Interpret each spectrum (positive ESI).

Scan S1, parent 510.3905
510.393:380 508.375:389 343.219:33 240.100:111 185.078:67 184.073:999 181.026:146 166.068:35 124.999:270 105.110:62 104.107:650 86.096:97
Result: C26H57NO6P+; most likely C26H56NO6P as [M+H]+. No structure assigned. Class: Glycerophospholipids. RT 7.9 min.
Assigned peaks: m/z 510.393 C26H57NO6P+ (precursor); m/z 240.100 C8H19NO5P+; m/z 184.073 C5H15NO4P+; m/z 181.026 C5H10O5P+; m/z 124.999 C2H6O4P+; m/z 104.107 C5H14NO+; m/z 86.096 C5H12N+

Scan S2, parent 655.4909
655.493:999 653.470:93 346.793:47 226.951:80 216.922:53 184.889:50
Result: Best ion formula, uncertain: C39H68NaO6+. This scan alone may not settle the call. RT 10.3 min.

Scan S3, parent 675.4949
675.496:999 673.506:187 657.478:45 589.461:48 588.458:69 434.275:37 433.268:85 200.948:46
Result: C37H68N2NaO7+; most likely C37H68N2O7 as [M+Na]+. No structure assigned. Class: Carboxylic acids and derivatives. RT 10.4 min.
Assigned peaks: m/z 675.496 C37H68N2NaO7+ (precursor); m/z 657.478 C37H66N2NaO6+ (H2O lost); m/z 589.461 C35H61N2O5+ (C2H7NaO2 lost); m/z 588.458 C34H63NNaO5+ (C3H5NO2 lost); m/z 434.275 C22H39N2NaO5+•; m/z 433.268 C22H38N2NaO5+
Structure candidates for C37H68N2O7 [M+Na]+, most likely first: 0.44 CCCCCCCC=CC(CCCCCCC(=O)NCC(=O)NC(CO)C(=O)O)OC(=O)CCCCCCCCCCCCCC; 0.05 CC(C)CCCCCCCC=CCCC(=O)OC(CCCCCCCCCCCC(C)C)CC(=O)NCC(=O)NC(CO)C(=O)O; 0.04 CCCCCCC=CC(CCCCCCCC(=O)NCC(=O)NC(CO)C(=O)O)OC(=O)CCCCCCCCCCCCCC (in silico); 0.47 not listed

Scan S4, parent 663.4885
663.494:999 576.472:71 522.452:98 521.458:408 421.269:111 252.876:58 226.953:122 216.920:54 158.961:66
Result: Best ion formula, uncertain: C36H68N2NaO7+. This scan alone may not settle the call. RT 10.5 min.
Assigned peaks: m/z 663.494 C36H68N2NaO7+ (precursor); m/z 521.458 C33H61O4+; m/z 421.269 C21H38N2NaO5+
Structure candidates for C36H68N2O7 [M+Na]+, most likely first: 0.18 CC(C)CCCCCCCCCCCC(=O)OC(CCCCCCCCCCC(C)C)CC(=O)NCC(=O)NC(CO)C(=O)O; 0.06 Topostin D (D640), CCCCCCCCCCCCCC(CC(=O)NCC(=O)NC(CO)C(=O)O)OC(=O)CCCCCCCCCCCC(C)C; 0.76 not listed

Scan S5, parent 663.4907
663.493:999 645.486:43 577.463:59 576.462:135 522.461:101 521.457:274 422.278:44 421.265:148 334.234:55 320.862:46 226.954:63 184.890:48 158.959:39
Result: [M+Na]+ of C36H68N2O7; a weak lead is Topostin D (D640), CCCCCCCCCCCCCC(CC(=O)NCC(=O)NC(CO)C(=O)O)OC(=O)CCCCCCCCCCCC(C)C or something close to it. Class: Carboxylic acids and derivatives. RT 10.6 min.
Assigned peaks: m/z 663.493 C36H68N2NaO7+ (precursor); m/z 421.265 C21H38N2NaO5+; m/z 334.234 C18H33NNaO3+
Structure candidates for C36H68N2O7 [M+Na]+, most likely first: 0.30 CC(C)CCCCCCCCCCCC(=O)OC(CCCCCCCCCCC(C)C)CC(=O)NCC(=O)NC(CO)C(=O)O; 0.13 Topostin D (D640), CCCCCCCCCCCCCC(CC(=O)NCC(=O)NC(CO)C(=O)O)OC(=O)CCCCCCCCCCCC(C)C; 0.07 NAGlySer 15:0/16:0, CCCCCCCCCCCCCCC(=O)OC(CCCCCCCC)CCCCCCC(=O)NCC(=O)NC(CO)C(=O)O; 0.03 CC(C)CCCCCCCCCCCC(CC(=O)NCC(=O)NC(CO)C(=O)O)OC(=O)CCCCCCCCCCC(C)C (in silico); 0.47 not listed

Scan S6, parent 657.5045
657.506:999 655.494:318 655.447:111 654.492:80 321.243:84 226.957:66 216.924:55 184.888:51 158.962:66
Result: Ion formula C39H70NaO6+; adduct and structure open. This scan alone may not settle the call. RT 10.6 min.

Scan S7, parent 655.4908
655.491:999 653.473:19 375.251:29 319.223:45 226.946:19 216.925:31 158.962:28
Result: Best ion formula, uncertain: C39H68NaO6+. This scan alone may not settle the call. RT 10.6 min.

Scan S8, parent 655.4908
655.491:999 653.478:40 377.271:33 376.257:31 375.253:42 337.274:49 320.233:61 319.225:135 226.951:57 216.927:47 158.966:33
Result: C39H68NaO6+; most likely C39H68O6 as [M+Na]+. No structure assigned. This scan alone may not settle the call. RT 10.6 min.
Assigned peaks: m/z 655.491 C39H68NaO6+ (precursor); m/z 377.271 C23H37O4+; m/z 337.274 C21H37O3+; m/z 319.225 C18H32NaO3+

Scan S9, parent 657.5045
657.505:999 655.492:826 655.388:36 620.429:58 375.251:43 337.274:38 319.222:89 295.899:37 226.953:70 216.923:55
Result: Best ion formula, uncertain: C39H70NaO6+. RT 10.7 min.

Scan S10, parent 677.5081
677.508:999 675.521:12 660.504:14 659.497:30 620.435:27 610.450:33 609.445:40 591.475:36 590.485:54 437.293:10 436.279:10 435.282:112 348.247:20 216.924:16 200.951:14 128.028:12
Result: C37H70N2NaO7+; most likely C37H70N2O7 as [M+Na]+. No structure assigned. Class: Carboxylic acids and derivatives. This scan alone may not settle the call. RT 10.8 min.
Assigned peaks: m/z 677.508 C37H70N2NaO7+ (precursor); m/z 660.504 C37H69N2NaO6+•; m/z 659.497 C37H68N2NaO6+ (H2O lost); m/z 620.435 C33H61N2NaO7+•; m/z 609.445 C32H62N2NaO7+ (C5H8 lost); m/z 591.475 C35H63N2O5+ (C2H7NaO2 lost); m/z 435.282 C22H40N2NaO5+
Structure candidates for C37H70N2O7 [M+Na]+, most likely first: 0.43 CC(C)CCCCCCCCCCCC(=O)OC(CCCCCCCCCCCC(C)C)CC(=O)NCC(=O)NC(CO)C(=O)O; 0.06 NAGlySer 15:0/17:0, CCCCCCCCCCCCCCC(=O)OC(CCCCCCCC)CCCCCCCC(=O)NCC(=O)NC(CO)C(=O)O; 0.04 CCCC(C)CCCCCCCCCC(CC(=O)NCC(=O)NC(CO)C(=O)O)OC(=O)CCCCCCCCCCCC(C)C; 0.47 not listed

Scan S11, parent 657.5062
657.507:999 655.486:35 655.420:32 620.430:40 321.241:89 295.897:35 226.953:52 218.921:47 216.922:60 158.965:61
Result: Ion formula C39H70NaO6+; adduct and structure open. This scan alone may not settle the call. RT 10.9 min.

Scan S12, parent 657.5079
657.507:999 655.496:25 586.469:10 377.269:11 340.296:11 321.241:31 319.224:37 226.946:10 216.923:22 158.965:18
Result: C39H70NaO6+; most likely C39H70O6 as [M+Na]+. No structure assigned. RT 11.0 min.
Assigned peaks: m/z 657.507 C39H70NaO6+ (precursor); m/z 377.269 C23H37O4+; m/z 319.224 C18H32NaO3+

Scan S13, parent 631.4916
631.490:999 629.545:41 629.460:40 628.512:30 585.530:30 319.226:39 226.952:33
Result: Ion formula C37H68NaO6+; adduct and structure open. This scan alone may not settle the call. RT 11.0 min.

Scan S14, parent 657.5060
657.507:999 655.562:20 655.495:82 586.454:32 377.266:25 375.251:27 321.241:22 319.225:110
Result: Best ion formula, uncertain: C39H70NaO6+. This scan alone may not settle the call. RT 11.0 min.
Assigned peaks: m/z 657.507 C39H70NaO6+ (precursor); m/z 586.454 C35H63NaO5+•; m/z 377.266 C21H38NaO4+

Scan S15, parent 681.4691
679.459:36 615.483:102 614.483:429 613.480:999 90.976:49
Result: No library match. Tentative formulas, best first: C39H70O5PS+ 0.12. RT 11.4 min.

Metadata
Source given for the study: food metagenome
Instrument: maXis
Study design: Food and beverage samples (tea, coffee, tomato, meat, milk and yogurt) were profiled by untargeted LC-MS/MS as part of a FoodOmics class project. The design is mainly a survey of food types, with some time-course tomato samples.
Extract: ethanol
Material: turkey
Method: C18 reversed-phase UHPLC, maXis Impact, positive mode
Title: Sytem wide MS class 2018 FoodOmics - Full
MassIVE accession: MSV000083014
